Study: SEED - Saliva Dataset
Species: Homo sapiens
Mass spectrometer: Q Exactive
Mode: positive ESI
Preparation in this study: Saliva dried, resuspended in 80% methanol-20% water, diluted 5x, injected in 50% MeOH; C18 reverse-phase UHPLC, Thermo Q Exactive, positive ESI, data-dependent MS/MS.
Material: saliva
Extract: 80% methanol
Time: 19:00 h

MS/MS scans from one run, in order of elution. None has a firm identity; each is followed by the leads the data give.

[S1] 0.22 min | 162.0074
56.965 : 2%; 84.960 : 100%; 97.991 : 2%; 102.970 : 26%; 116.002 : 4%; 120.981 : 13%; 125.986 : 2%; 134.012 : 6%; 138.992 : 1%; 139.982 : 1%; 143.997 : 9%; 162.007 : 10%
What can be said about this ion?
Reads as inorganic or metal-containing ion.

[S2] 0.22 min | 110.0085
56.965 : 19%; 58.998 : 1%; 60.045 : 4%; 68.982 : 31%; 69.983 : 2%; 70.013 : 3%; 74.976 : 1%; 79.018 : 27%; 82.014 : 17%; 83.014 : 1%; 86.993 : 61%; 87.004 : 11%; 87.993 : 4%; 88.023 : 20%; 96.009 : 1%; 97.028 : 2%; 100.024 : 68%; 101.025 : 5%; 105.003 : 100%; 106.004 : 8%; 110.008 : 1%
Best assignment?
Likely magnesium adduct ion: MgC3H4NO2+.

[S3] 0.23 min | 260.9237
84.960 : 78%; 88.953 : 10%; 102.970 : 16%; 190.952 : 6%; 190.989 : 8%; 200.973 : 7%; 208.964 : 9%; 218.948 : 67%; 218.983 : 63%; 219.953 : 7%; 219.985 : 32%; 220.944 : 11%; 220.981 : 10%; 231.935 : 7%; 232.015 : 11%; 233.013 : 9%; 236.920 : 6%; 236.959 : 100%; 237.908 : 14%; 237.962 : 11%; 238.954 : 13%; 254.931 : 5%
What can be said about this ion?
Reads as inorganic or metal-containing ion.

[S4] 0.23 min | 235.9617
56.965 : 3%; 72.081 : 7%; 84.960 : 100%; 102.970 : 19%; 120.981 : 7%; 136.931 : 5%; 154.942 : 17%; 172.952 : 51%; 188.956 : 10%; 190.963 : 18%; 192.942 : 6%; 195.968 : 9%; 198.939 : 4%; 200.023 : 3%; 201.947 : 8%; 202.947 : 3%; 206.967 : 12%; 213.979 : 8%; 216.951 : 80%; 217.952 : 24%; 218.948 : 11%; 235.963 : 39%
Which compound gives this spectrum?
Reads as inorganic or metal-containing ion.

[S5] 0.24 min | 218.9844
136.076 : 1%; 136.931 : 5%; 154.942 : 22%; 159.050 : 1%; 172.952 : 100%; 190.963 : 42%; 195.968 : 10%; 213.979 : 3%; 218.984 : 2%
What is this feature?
Reads as inorganic or metal-containing ion.

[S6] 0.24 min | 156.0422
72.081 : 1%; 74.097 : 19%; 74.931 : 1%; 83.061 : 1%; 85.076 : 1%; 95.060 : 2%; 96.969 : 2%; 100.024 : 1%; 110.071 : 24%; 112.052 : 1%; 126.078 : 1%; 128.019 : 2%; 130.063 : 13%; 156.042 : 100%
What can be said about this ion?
Reads as inorganic or metal-containing ion. A better scan would help confirm this.

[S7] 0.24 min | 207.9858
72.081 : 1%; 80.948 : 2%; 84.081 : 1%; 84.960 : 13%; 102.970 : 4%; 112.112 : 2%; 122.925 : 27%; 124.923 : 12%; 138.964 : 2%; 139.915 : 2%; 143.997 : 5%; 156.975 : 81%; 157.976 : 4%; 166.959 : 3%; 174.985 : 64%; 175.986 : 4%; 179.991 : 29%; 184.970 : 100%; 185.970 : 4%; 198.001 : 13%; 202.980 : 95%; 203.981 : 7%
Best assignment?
Reads as inorganic or metal-containing ion.

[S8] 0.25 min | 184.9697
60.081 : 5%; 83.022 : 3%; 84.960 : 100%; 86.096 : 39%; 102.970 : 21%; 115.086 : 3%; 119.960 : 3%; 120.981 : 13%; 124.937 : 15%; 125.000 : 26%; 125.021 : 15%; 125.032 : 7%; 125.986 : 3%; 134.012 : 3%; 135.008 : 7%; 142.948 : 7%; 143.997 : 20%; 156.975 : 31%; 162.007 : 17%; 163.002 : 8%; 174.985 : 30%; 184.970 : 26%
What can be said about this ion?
Losses from the precursor: CO to 156.975.

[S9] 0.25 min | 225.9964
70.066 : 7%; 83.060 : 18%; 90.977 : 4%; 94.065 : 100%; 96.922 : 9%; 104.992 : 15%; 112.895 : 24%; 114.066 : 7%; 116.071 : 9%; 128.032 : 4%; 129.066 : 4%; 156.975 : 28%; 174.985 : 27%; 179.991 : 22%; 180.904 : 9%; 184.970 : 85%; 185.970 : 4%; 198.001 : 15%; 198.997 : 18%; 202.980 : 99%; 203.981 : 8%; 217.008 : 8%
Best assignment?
Losses from the precursor: CO to 198.001, CH2O2 to 179.991.

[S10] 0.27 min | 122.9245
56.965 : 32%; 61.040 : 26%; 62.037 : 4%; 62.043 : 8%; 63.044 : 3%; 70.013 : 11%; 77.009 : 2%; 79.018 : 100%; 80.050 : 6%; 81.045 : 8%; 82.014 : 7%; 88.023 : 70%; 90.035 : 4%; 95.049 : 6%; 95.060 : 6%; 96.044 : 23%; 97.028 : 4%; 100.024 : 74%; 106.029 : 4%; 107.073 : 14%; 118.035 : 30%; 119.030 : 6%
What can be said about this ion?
Unknown.

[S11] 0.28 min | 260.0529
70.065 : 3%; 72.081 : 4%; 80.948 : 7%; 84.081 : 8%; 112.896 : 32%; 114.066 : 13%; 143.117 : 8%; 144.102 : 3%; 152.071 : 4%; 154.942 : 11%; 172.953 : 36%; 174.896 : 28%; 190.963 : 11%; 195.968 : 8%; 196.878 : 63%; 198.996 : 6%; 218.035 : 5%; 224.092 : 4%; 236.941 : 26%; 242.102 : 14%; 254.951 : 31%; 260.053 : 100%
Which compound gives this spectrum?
The ion is C6H15NO8P+. A better scan would help confirm this. Much of the strong signal is not assigned to this ion.

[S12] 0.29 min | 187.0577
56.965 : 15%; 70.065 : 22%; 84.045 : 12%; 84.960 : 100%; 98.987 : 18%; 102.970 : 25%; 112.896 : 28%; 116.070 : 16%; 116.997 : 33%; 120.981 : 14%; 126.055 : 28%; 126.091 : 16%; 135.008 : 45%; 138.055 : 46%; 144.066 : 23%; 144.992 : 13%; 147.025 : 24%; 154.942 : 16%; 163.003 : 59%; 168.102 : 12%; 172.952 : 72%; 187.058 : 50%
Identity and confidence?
Low-mass fragments fit 84.045 C4H6NO+.

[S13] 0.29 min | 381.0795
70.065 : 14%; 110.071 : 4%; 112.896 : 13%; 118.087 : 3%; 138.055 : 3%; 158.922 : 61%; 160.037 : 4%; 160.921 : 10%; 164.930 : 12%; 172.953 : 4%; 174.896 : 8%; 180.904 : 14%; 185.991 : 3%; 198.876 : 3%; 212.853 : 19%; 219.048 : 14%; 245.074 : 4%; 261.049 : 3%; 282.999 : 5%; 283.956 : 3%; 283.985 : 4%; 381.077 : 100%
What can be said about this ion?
Reads as inorganic or metal-containing ion. A better scan would help confirm this.

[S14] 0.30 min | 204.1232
60.045 : 4%; 60.081 : 16% C3H10N+; 70.065 : 2%; 84.044 : 7% C4H6NO+; 85.028 : 100% C4H5O2+; 86.032 : 3%; 96.044 : 4%; 97.028 : 1%; 98.060 : 4%; 109.029 : 2%; 116.071 : 8% C5H10NO2+ loss of C4H8O2; 126.055 : 14% C6H8NO2+ loss of C3H10O2; 138.055 : 36% C7H8NO2+ loss of C2H10O2; 139.058 : 2%; 144.066 : 12% C6H10NO3+ loss of C3H8O; 144.102 : 4%; 145.049 : 14% C6H9O4+ loss of C3H9N; 163.003 : 2%; 168.066 : 4%; 181.988 : 1%; 186.076 : 2%; 204.123 : 35% C9H18NO4+ precursor
Annotation?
Tentatively Acetylcarnitine, CC(=O)OC(CC(=O)O)C[N+](C)(C)C or a related isomer (C9H18NO4, [M]+). Likely class: Fatty Acyls.
Chance of each structure for C9H18NO4 [M+H]+: Acetylcarnitine, CC(=O)OC(CC(=O)O)C[N+](C)(C)C 0.30 | not listed 0.70

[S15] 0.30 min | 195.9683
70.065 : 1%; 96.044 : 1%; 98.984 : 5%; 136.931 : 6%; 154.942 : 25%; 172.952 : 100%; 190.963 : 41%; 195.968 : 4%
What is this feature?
Reads as inorganic or metal-containing ion. A better scan would help confirm this.

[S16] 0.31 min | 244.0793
70.065 : 38% C4H8N+; 81.034 : 3%; 83.060 : 33%; 84.044 : 41% C4H6NO+; 84.081 : 8% C5H10N+; 98.984 : 5%; 101.071 : 3%; 112.051 : 74%; 116.071 : 83% C5H10NO2+; 125.023 : 6% C6H5O3+; 129.066 : 12%; 147.076 : 7%; 172.952 : 5%; 181.097 : 11%; 203.052 : 4%; 209.092 : 12%; 216.146 : 4%; 226.070 : 16% C8H13NNaO5+ loss of H2O; 226.119 : 100%; 227.103 : 73%; 228.106 : 4%; 244.079 : 80% C8H15NNaO6+ precursor
Best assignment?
Ion formula probably C8H15NNaO6+.

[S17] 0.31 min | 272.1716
60.056 : 13%; 70.065 : 68% C4H8N+; 98.060 : 3% C5H8NO+; 112.087 : 14% C5H10N3+; 115.087 : 3%; 116.071 : 23% C5H10NO2+; 140.082 : 3% C6H10N3O+; 154.941 : 3%; 157.109 : 9% C6H13N4O+; 158.092 : 7% C6H12N3O2+; 172.953 : 8%; 174.897 : 6%; 175.119 : 35% C6H15N4O2+ loss of C5H7NO; 176.122 : 2%; 190.963 : 3%; 195.113 : 6% C10H15N2O2+ loss of CH7N3O; 213.123 : 18% C10H17N2O3+ loss of CH5N3; 238.119 : 2%; 248.951 : 2%; 254.161 : 7% C11H20N5O2+ loss of H2O; 255.145 : 14% C11H19N4O3+ loss of NH3; 272.171 : 100% C11H22N5O3+ precursor
Annotation?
[M+H]+ of C11H21N5O3; probably Prolylarginine, N=C(N)NCCCC(NC(=O)C1CCCN1)C(=O)O or a near isomer. Likely class: Carboxylic acids and derivatives.
Chance of each structure for C11H21N5O3 [M+H]+: NC(N)=NCCCC(N)C(=O)N1CCCC1C(=O)O 0.26 | Prolylarginine, N=C(N)NCCCC(NC(=O)C1CCCN1)C(=O)O 0.11 | not listed 0.63

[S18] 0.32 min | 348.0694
60.045 : 22% C2H6NO+; 70.065 : 49% C4H8N+; 81.034 : 10% C5H5O+; 84.045 : 8% C4H6NO+; 84.081 : 9% C5H10N+; 85.029 : 5% C4H5O2+; 112.087 : 4% C5H10N3+; 127.087 : 9% C6H11N2O+; 129.102 : 12% C6H13N2O+; 155.082 : 4% C7H11N2O2+; 163.123 : 21%; 169.036 : 11% C5H5N4O3+; 172.953 : 13%; 214.962 : 11%; 250.880 : 18%; 254.952 : 12%; 262.150 : 5%; 267.884 : 5%; 268.891 : 64%; 306.989 : 9%; 330.058 : 43% C10H13N5O6P+ loss of H2O; 348.069 : 100% C10H15N5O7P+ precursor
Best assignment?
The ion is C10H15N5O7P+. Likely class: Purine nucleotides. A better scan would help confirm this.

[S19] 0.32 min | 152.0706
56.965 : 2%; 69.034 : 2% C4H5O+ loss of C4H5NO; 70.065 : 2%; 80.050 : 3% C5H6N+ loss of C3H4O2; 84.081 : 4%; 100.024 : 7%; 105.003 : 4%; 106.065 : 14% C7H8N+ loss of CH2O2; 107.073 : 2%; 108.044 : 6% C6H6NO+ loss of C2H4O; 110.035 : 3%; 110.060 : 2%; 111.044 : 3% C6H7O2+ loss of C2H3N; 118.035 : 3%; 128.019 : 11%; 129.020 : 4%; 130.017 : 3%; 134.060 : 60% C8H8NO+ loss of H2O; 135.064 : 4%; 146.030 : 3%; 146.996 : 2%; 152.071 : 100% C8H10NO2+ precursor
Which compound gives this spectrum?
Ion C8H10NO2+, likely [M+H]+ of C8H9NO2; structure open.
Chance of each structure for C8H9NO2 [M+H]+: 2-Amino-3-methylbenzoic acid, Cc1cccc(C(=O)O)c1N 0.07 | Microindolinone A, O=C1c2cc[nH]c2CCC1O 0.04 | 6-(3-hydroxyprop-1-enyl)pyridin-3-ol, OCC=Cc1ccc(O)cn1 0.04 | not listed 0.85

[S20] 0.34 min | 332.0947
60.045 : 6% C2H6NO+; 70.065 : 20% C4H8N+; 84.044 : 9% C4H6NO+; 101.017 : 17%; 102.055 : 4% C4H8NO2+; 116.071 : 100% C5H10NO2+; 126.055 : 13% C6H8NO2+; 130.050 : 10% C5H8NO3+; 171.076 : 12%; 172.952 : 5%; 189.087 : 4%; 199.071 : 7%; 203.103 : 6%; 204.044 : 6%; 217.082 : 4%; 226.069 : 4%; 252.918 : 5%; 270.929 : 6%; 272.073 : 5% C9H15NNaO7+ loss of C2H4O2; 296.074 : 5%; 314.084 : 32% C11H17NNaO8+ loss of H2O; 332.095 : 26% C11H19NNaO9+ precursor
Which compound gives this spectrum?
[M+Na]+ of C11H19NO9; probably N-acetylneuraminate, CC(=O)NC1C(O)CC(O)(C(=O)O)OC1C(O)C(O)CO or a near isomer.
Chance of each structure for C11H19NO9 [M+Na]+: N-acetylneuraminate, CC(=O)NC1C(O)CC(O)(C(=O)O)OC1C(O)C(O)CO 0.24 | CC(=O)N(O)C1C(O)CC(O)(C(=O)O)OC1CC(O)CO 0.08 | CC(=O)NC1C(O)CC(O)(C(=O)O)OC(C(O)CO)C1O 0.08 | CC(=O)NC(O)(CC(=O)C(=O)O)CC(O)C(O)C(O)CO 0.05 | CC(=O)NC1C(O)CC(O)(C(=O)O)OC(CO)C(O)C1O 0.04 | not listed 0.51

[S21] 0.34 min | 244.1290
69.034 : 2%; 70.065 : 31% C4H8N+; 81.034 : 3%; 83.060 : 33% C4H7N2+; 84.044 : 41% C4H6NO+; 101.071 : 3%; 107.049 : 2%; 112.051 : 16% C4H6N3O+; 113.034 : 16% C4H5N2O2+; 116.071 : 85% C5H10NO2+; 117.074 : 2%; 125.023 : 5% C6H5O3+; 129.066 : 12% C5H9N2O2+; 134.045 : 3%; 147.076 : 5% C5H11N2O3+ loss of C5H7NO; 180.113 : 2%; 181.097 : 13% C9H13N2O2+ loss of CH5NO2; 209.092 : 15% C10H13N2O3+ loss of H2O + NH3; 226.119 : 100% C10H16N3O3+ loss of H2O; 227.103 : 76% C10H15N2O4+ loss of NH3; 228.106 : 4%; 244.130 : 4% C10H18N3O4+ precursor
Identity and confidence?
Tentatively glutaminylproline, NC(=O)CCC(N)C(=O)N1CCCC1C(=O)O or a related isomer (C10H17N3O4, [M+H]+). Likely class: Carboxylic acids and derivatives.
Chance of each structure for C10H17N3O4 [M+H]+: glutaminylproline, NC(=O)CCC(N)C(=O)N1CCCC1C(=O)O 0.61 | not listed 0.39

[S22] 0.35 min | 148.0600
55.018 : 11% C3H3O+ loss of C2H7NO3; 60.045 : 6% C2H6NO+ loss of C3H4O3; 69.034 : 9% C4H5O+ loss of CH5NO3; 71.049 : 33% C4H7O+ loss of CH3NO3; 73.029 : 20% C3H5O2+ loss of C2H5NO2; 83.049 : 27%; 84.044 : 100% C4H6NO+ loss of CH2O2 + H2O; 84.081 : 24%; 86.060 : 7% C4H8NO+ loss of CH2O3; 87.044 : 9% C4H7O2+ loss of CH3NO2; 88.039 : 7% C3H6NO2+ loss of C2H4O2; 91.054 : 5%; 102.055 : 26% C4H8NO2+ loss of CH2O2; 105.034 : 12%; 105.045 : 12%; 106.050 : 5%; 119.049 : 20%; 129.055 : 8%; 130.050 : 32% C5H8NO3+ loss of H2O; 130.086 : 10%; 131.062 : 5%; 148.061 : 5% C5H10NO4+ precursor
Annotation?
[M+H]+ of C5H9NO4, probably glutamic acid, NC(CCC(=O)O)C(=O)O. Likely class: Carboxylic acids and derivatives.
Chance of each structure for C5H9NO4 [M+H]+: glutamic acid, NC(CCC(=O)O)C(=O)O 0.88 | not listed 0.12
